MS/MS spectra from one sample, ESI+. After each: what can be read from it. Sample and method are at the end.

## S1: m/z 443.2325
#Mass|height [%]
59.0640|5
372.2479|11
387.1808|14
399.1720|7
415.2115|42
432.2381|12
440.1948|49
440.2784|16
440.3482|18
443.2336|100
Best ion formula, uncertain: C28H31N2O3+. It comes off at 0.6 min.

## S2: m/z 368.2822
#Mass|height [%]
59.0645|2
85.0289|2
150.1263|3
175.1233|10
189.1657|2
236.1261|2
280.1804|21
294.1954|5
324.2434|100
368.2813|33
Best ion formula, uncertain: C21H38NO4+. This scan alone may not settle the call. Much of the strong signal is not assigned to this ion. It comes off at 0.6 min.

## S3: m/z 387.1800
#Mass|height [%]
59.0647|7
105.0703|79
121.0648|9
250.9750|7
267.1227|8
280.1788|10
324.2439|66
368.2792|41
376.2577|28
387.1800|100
Best ion formula, uncertain: C22H27O6+. It comes off at 0.7 min.

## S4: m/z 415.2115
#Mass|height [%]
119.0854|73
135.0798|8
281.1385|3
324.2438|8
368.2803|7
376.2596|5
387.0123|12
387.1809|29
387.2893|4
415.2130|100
Ion C24H31O6+, likely [M+H]+ of C24H30O6; structure open. Estimated probability 0.77. It comes off at 0.7 min.
Candidates for C24H30O6 [M+H]+, with the chance of each: CCc1ccc(C2OC3COC(c4ccc(CC)cc4)OC3C(C(O)CO)O2)cc1 (21%) | Dimethyldibenzylidene sorbitol, Cc1ccc(C2OC3COC(c4ccc(C)c(C)c4)OC3C(C(O)CO)O2)cc1C (17%) | CCc1cccc(C2OC3COC(c4cccc(CC)c4)OC3C(C(O)CO)O2)c1 (5%) | none of these (57%)
Peaks: 415.2130: C24H31O6+ precursor | 387.1809: C22H27O6+ loss of C2H4 | 281.1385: C15H21O5+ loss of C9H10O | 135.0798: C9H11O+ | 119.0854: C9H11+

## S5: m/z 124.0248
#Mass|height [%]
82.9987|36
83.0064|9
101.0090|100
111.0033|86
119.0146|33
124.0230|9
Likely magnesium adduct ion: MgC4H6NO2+. Estimated probability 0.80. It comes off at 0.7 min.

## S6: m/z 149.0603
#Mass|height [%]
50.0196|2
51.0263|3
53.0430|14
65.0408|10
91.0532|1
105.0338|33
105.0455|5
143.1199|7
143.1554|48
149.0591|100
Best ion formula, uncertain: C9H9O2+. It comes off at 0.7 min.

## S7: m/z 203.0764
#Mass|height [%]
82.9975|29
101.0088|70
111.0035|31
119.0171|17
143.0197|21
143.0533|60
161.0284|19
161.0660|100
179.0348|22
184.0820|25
Precursor loses C2H2O to 161.0660, C3H6 to 161.0284. Formula: undetermined. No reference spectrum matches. It comes off at 0.7 min.

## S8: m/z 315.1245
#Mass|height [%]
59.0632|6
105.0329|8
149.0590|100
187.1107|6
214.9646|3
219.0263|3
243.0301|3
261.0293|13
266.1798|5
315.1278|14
Ranked ion formulas (unconfirmed): C19H15N4O+ 0.09. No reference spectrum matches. It comes off at 0.7 min.

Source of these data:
Organism: Rattus norvegicus
Preparation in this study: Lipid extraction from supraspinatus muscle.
Setting: right shoulder
Time: 10 days after surgery
Health: rotator cuff tear
Material: supraspinatus muscle
Dataset: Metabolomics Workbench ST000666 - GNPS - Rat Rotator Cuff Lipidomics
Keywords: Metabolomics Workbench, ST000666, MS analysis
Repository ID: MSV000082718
